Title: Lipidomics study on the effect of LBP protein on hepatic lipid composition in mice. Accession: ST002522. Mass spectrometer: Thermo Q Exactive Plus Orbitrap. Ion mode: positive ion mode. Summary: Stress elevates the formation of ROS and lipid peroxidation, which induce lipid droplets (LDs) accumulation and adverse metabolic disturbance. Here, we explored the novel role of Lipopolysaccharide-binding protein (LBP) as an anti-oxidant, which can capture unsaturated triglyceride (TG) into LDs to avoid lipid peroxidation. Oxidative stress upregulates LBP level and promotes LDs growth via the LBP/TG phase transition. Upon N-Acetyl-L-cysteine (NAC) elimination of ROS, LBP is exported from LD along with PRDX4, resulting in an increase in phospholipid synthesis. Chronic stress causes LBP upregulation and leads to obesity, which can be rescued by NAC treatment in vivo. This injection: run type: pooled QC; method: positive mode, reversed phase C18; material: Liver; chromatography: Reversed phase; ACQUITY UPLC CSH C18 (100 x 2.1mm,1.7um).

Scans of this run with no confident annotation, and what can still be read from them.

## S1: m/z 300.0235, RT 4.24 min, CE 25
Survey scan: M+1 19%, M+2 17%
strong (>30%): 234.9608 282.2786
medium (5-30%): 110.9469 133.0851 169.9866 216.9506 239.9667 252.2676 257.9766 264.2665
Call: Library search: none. No confident formula.

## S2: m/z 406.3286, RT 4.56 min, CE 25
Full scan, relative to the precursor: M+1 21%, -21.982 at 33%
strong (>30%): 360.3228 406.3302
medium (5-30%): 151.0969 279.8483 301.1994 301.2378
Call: Best ion formula, uncertain: C23H45NNaO3+.
Candidates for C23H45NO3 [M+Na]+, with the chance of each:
26% Serinolamide A, CCCCCCCCCCCCCC=CCCC(=O)N(C)C(CO)COC
74% other
Annotated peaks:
360.3228 C22H43NNaO+ loss of CH2O2
406.3302 precursor

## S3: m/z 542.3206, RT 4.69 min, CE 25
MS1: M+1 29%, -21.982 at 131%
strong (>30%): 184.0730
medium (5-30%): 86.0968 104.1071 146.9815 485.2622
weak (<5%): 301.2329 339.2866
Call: Probably LPC 20:5, C28H48NO7P, as [M+H]+.
Annotated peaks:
86.0968 C5H12N+
104.1071 C5H14NO+
184.0730 C5H15NO4P+

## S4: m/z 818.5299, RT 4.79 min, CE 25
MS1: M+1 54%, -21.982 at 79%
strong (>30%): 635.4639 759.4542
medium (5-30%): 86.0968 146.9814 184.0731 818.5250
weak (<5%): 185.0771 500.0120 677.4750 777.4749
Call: Probably PC 36:5;O, C44H78NO9P, as [M+Na]+. This ion alone may not settle the call.
Annotated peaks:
86.0968 C5H12N+
146.9814 C2H5NaO4P+
818.5250 precursor

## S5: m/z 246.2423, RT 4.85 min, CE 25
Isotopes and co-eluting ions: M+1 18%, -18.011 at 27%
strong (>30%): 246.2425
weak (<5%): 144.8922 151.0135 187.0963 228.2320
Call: Best ion formula, uncertain: C14H32NO2+.

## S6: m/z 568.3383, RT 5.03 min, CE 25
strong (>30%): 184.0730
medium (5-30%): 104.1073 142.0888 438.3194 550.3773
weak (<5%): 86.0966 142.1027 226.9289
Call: Probably LPC 22:6, C30H50NO7P, as [M+H]+. The spectrum may be mixed.
Annotated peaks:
104.1073 C5H14NO+
184.0730 C5H15NO4P+

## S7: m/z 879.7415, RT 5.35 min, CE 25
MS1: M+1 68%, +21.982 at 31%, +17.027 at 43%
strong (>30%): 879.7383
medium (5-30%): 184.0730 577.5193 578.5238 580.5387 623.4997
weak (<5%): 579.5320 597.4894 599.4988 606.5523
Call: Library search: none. No confident formula.

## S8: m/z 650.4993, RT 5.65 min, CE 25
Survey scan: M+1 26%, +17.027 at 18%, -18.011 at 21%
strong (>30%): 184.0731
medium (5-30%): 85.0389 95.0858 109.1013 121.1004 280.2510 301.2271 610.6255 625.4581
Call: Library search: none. No confident formula. By mass alone: 109.1013 C8H13+, 95.0858 C7H11+.
